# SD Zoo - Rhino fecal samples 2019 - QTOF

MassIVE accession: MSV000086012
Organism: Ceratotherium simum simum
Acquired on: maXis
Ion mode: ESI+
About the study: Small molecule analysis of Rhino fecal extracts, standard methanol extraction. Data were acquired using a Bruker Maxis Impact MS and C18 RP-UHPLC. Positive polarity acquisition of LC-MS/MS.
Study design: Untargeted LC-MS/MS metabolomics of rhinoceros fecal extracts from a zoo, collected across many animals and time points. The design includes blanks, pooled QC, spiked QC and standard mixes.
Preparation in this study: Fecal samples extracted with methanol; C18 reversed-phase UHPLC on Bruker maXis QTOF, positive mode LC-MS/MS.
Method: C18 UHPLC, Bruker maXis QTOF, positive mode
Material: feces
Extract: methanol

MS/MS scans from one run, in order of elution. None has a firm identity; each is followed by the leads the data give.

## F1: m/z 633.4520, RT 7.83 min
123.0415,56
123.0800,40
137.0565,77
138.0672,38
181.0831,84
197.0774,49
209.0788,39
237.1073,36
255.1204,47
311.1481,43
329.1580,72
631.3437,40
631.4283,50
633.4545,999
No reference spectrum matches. No formula scored well.

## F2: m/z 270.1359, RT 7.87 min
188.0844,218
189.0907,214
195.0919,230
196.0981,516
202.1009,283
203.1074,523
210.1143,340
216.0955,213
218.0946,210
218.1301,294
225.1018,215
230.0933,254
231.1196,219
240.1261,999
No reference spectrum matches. No formula scored well. Losses from the precursor: CH2O to 240.1261, C2H4O2 to 210.1143.

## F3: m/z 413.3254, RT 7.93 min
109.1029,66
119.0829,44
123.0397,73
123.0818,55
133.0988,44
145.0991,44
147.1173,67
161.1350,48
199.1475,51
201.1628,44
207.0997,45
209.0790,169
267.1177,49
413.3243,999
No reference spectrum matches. No formula scored well. Fragments with one fitting formula: 147.1173 C11H15+, 123.0818 C8H11O+.

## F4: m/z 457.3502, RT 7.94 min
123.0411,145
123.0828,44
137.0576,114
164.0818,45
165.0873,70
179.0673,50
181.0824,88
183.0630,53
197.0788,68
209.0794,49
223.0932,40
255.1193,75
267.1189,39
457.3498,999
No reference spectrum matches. No formula scored well.

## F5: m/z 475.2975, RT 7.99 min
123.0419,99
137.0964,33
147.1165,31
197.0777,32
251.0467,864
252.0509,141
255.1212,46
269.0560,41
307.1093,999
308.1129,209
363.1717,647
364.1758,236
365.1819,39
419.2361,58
C28H44O4P+; most likely C28H43O4P as [M+H]+. No structure assigned. Likely class: Organic phosphoric acids and derivatives. Estimated probability 0.88.
Structure candidates for C28H43O4P [M+H]+, most likely first: bis(2,4-ditert-butylphenyl) hydrogen phosphate, CC(C)(C)c1ccc(OP(=O)(O)Oc2ccc(C(C)(C)C)cc2C(C)(C)C)c(C(C)(C)C)c1 0.30 | bis(2,6-ditert-butylphenyl) hydrogen phosphate, CC(C)(C)c1cccc(C(C)(C)C)c1OP(=O)(O)Oc1c(C(C)(C)C)cccc1C(C)(C)C 0.07 | CC(C)(C)CC(C)(C)c1ccc(OP(=O)(O)Oc2ccc(C(C)(C)CC(C)(C)C)cc2)cc1 0.04 | bis(3,5-ditert-butylphenyl) hydrogen phosphate, CC(C)(C)c1cc(OP(=O)(O)Oc2cc(C(C)(C)C)cc(C(C)(C)C)c2)cc(C(C)(C)C)c1 0.03 | something else 0.56
Peak formulas, by exact mass: m/z 251.0467 C12H12O4P+ | m/z 307.1093 C16H20O4P+ (loss of C12H24) | m/z 363.1717 C20H28O4P+ (loss of C8H16) | m/z 419.2361 C24H36O4P+ (loss of C4H8)

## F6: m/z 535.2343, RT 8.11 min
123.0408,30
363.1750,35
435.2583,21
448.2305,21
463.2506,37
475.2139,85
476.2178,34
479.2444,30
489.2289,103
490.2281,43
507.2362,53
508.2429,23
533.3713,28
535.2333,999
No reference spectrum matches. No formula scored well. Losses from the precursor: CH2O2 to 489.2289, C2H4O2 to 475.2139.

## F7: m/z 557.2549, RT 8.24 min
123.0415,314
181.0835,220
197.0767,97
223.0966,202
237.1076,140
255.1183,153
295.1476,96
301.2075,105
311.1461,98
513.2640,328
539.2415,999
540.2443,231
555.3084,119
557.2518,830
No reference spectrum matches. No formula scored well. Losses from the precursor: H2O to 539.2415, CO2 to 513.2640.

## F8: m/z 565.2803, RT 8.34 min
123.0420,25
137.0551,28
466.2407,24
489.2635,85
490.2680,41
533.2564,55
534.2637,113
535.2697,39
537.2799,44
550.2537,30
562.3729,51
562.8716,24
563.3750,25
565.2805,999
Best ion formula, uncertain: C34H37N4O4+. This scan alone may not settle the call. Estimated probability 0.71.
Structure candidates for C34H36N4O4 [M+H]+, most likely first: CCCCc1nc(C)n(-c2ccc3c(c2)C(O)CC3)c(=O)c1Cc1ccc(-c2ccccc2C(=NOC)NC=O)cc1 0.22 | C=Cc1c2[nH]c(c1C)C=C1NC(=C3c4[nH]c(c(C)c4C(=O)C3C(=O)OC)C=c3[nH]c(c(C=O)c3CC)=C2)C(CC)C1C 0.06 | something else 0.72
Peak formulas, by exact mass: m/z 466.2407 C31H32NO3+ (loss of C3H5N3O) | m/z 489.2635 C32H33N4O+ (loss of C2H4O3) | m/z 533.2564 C33H33N4O3+ (loss of CH4O) | m/z 565.2805 C34H37N4O4+ precursor

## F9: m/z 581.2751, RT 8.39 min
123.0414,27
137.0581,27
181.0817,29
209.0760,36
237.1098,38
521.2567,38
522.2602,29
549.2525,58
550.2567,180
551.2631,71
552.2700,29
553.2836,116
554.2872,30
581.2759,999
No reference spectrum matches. No formula scored well. Losses from the precursor: CO to 553.2836, C2H4O2 to 521.2567.

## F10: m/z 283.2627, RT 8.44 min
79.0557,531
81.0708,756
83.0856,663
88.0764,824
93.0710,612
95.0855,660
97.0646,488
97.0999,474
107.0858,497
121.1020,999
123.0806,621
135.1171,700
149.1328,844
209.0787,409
C18H35O2+; most likely C18H34O2 as [M+H]+. No structure assigned. Estimated probability 0.85.
Peak formulas, by exact mass: m/z 81.0708 C6H9+ | m/z 83.0856 C6H11+ | m/z 93.0710 C7H9+ (loss of C11H26O2) | m/z 95.0855 C7H11+ (loss of C11H24O2) | m/z 97.0646 C6H9O+ (loss of C12H26O) | m/z 107.0858 C8H11+ (loss of C10H24O2) | m/z 121.1020 C9H13+ (loss of C9H22O2) | m/z 123.0806 C8H11O+ (loss of C10H24O) | m/z 135.1171 C10H15+ (loss of C8H20O2) | m/z 149.1328 C11H17+ (loss of C7H18O2)

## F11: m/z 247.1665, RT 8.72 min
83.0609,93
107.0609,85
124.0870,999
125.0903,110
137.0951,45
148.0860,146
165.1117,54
Best ion formula, uncertain: C12H19N6+. Estimated probability 0.74.
Peak formulas, by exact mass: m/z 83.0609 C4H7N2+ (loss of C8H12N4) | m/z 107.0609 C6H7N2+ (loss of C6H12N4) | m/z 124.0870 C6H10N3+ (loss of C6H9N3) | m/z 148.0860 C8H10N3+ (loss of C4H9N3)

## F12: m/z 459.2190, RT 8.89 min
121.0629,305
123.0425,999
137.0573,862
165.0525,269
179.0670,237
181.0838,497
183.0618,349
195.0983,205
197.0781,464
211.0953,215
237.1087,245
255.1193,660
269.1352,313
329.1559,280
Best ion formula, uncertain: C20H36NaO10+. Another ion of the same compound would help confirm this. Estimated probability 0.63.
Peak formulas, by exact mass: m/z 121.0629 C6H10NaO+ | m/z 165.0525 C7H10NaO3+ | m/z 269.1352 C12H22NaO5+ (loss of C8H14O5) | m/z 329.1559 C14H26NaO7+ (loss of C6H10O3)

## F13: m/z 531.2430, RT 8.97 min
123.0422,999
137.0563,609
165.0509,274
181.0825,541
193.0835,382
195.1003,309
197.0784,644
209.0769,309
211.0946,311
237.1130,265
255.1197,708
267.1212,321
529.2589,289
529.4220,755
Best ion formula, uncertain: C25H39O12+. This scan alone may not settle the call. Some main peaks are unassigned, so the spectrum may be mixed.

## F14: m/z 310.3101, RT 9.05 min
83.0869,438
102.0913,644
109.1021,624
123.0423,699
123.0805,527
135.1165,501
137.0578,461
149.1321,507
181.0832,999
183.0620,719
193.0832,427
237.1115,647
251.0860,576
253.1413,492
Ion formula C20H40NO+; adduct and structure open. This scan alone may not settle the call. Some main peaks are unassigned, so the spectrum may be mixed.

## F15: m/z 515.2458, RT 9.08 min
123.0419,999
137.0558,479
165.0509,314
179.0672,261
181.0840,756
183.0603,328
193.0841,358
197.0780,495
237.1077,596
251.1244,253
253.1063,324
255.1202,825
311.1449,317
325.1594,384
Best ion formula, uncertain: C21H35N6O9+. The call may need more than this one scan. Estimated probability 0.61.

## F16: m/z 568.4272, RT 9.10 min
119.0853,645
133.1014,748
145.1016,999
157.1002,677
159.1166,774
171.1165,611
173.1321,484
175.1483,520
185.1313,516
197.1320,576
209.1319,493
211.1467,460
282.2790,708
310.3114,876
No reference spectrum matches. No formula scored well. Fragments with one fitting formula: 159.1166 C12H15+, 145.1016 C11H13+, 133.1014 C10H13+, 119.0853 C9H11+.

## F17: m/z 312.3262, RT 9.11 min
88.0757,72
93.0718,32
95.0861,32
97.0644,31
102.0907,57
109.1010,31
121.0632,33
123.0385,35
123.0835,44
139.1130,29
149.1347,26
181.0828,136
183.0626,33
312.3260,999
Best ion formula, uncertain: C20H42NO+.

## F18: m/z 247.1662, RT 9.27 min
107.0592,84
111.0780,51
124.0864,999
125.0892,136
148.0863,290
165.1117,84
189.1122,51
Best ion formula, uncertain: C12H19N6+. Estimated probability 0.74.
Peak formulas, by exact mass: m/z 107.0592 C6H7N2+ (loss of C6H12N4) | m/z 124.0864 C6H10N3+ (loss of C6H9N3) | m/z 148.0863 C8H10N3+ (loss of C4H9N3) | m/z 189.1122 C10H13N4+ (loss of C2H6N2)

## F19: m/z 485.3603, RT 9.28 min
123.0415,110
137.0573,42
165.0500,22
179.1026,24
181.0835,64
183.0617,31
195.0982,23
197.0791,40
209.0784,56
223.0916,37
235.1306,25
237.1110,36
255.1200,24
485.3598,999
Best ion formula, uncertain: C29H50NaO4+. Another ion of the same compound would help confirm this. Estimated probability 0.85.

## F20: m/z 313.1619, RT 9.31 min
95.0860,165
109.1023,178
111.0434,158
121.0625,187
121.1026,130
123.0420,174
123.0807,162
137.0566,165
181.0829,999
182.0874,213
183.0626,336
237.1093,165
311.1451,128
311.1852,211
C14H26NaO6+; most likely C14H26O6 as [M+Na]+. No structure assigned. Estimated probability 0.72.
Peak formulas, by exact mass: m/z 95.0860 C7H11+ | m/z 109.1023 C8H13+ | m/z 111.0434 C6H7O2+ | m/z 121.0625 C6H10NaO+ (loss of C8H16O5) | m/z 123.0807 C8H11O+ (loss of C6H15NaO5)

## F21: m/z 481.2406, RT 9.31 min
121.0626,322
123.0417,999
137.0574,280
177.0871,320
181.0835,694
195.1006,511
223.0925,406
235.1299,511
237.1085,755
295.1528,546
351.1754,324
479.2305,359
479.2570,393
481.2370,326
C23H38NaO9+; most likely C23H38O9 as [M+Na]+. No structure assigned. This scan alone may not settle the call. Estimated probability 0.74.
Peak formulas, by exact mass: m/z 121.0626 C6H10NaO+ | m/z 351.1754 C17H28NaO6+ (loss of C6H10O3)

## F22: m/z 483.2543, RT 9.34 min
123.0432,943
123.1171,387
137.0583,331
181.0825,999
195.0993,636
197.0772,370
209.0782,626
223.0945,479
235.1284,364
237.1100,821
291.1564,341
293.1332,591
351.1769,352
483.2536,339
Best ion formula, uncertain: C23H40NaO9+. This scan alone may not settle the call. Estimated probability 0.70.
Peak formulas, by exact mass: m/z 123.1171 C9H15+ | m/z 291.1564 C15H24NaO4+ (loss of C8H16O5) | m/z 351.1769 C17H28NaO6+ (loss of C6H12O3) | m/z 483.2536 C23H40NaO9+ precursor

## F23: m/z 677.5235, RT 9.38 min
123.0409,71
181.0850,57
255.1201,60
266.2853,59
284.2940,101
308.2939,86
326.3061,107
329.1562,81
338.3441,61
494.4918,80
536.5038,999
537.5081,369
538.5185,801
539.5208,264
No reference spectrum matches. Formula candidates: C36H74N2O7P+, score 0.21. Losses from the precursor: C2H8NO4P to 536.5038.

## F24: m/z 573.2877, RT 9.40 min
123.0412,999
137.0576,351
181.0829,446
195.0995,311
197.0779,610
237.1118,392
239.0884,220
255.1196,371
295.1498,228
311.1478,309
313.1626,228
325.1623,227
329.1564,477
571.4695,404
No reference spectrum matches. Formula candidates: C26H46NaO12+, score 0.11.

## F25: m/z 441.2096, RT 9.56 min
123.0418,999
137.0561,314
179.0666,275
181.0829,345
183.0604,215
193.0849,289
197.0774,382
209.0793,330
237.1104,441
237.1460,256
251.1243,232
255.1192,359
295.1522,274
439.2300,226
C20H34NaO9+; most likely C20H34O9 as [M+Na]+. No structure assigned. This scan alone may not settle the call. Estimated probability 0.81.
Peak formulas, by exact mass: m/z 237.1460 C12H22NaO3+ | m/z 251.1243 C12H20NaO4+ (loss of C8H14O5) | m/z 295.1522 C14H24NaO5+ (loss of C6H10O4)

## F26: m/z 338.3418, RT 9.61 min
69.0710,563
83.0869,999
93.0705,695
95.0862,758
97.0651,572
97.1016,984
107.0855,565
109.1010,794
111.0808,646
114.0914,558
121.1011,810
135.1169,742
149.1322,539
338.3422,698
Ion formula C22H44NO+; adduct and structure open. Likely class: Fatty Acyls. Estimated probability 1.00.
Peak formulas, by exact mass: m/z 69.0710 C5H9+ | m/z 93.0705 C7H9+ | m/z 95.0862 C7H11+ | m/z 97.0651 C6H9O+ | m/z 97.1016 C7H13+ | m/z 107.0855 C8H11+ | m/z 109.1010 C8H13+ | m/z 111.0808 C7H11O+ | m/z 114.0914 C6H12NO+ | m/z 121.1011 C9H13+ | m/z 135.1169 C10H15+ | m/z 149.1322 C11H17+ (loss of C11H27NO) | m/z 338.3422 C22H44NO+ precursor

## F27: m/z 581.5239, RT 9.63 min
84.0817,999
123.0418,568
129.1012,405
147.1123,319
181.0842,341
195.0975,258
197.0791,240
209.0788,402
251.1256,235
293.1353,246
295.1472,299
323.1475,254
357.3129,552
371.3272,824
C35H69N2O4+; most likely C35H68N2O4 as [M+H]+. No structure assigned.

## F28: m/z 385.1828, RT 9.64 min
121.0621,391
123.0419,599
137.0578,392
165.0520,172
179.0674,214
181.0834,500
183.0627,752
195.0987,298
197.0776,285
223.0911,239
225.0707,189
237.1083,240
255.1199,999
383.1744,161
Best ion formula, uncertain: C17H30NaO8+. Estimated probability 0.60.
Peak formulas, by exact mass: m/z 121.0621 C6H10NaO+ | m/z 165.0520 C7H10NaO3+

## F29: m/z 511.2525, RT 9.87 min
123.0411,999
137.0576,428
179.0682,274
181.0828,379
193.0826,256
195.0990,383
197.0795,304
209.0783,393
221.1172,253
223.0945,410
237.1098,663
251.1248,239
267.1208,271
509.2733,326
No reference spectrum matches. Formula candidates: C24H40NaO10+, score 0.11.
